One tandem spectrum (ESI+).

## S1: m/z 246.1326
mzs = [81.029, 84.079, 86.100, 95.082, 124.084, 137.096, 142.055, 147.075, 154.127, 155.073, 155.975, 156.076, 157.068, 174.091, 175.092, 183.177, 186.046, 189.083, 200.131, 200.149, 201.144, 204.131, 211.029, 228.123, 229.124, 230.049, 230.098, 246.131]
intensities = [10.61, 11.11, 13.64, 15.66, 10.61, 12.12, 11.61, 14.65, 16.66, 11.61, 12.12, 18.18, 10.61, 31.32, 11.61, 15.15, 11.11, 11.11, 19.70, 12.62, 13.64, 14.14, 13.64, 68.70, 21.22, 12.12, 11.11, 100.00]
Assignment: Likely formula C11H19NO5 ([M+H]+, ion C11H20NO5+). Much of the strong signal is not assigned to this ion. Observed at 1.3 min.

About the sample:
Organism or sample type: Homo sapiens
Instrument: maXis
Extract: methanol-water (1:1)
Material: feces
Clinical group: liver cirrhosis
Method: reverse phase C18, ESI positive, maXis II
Title: twin study
Repository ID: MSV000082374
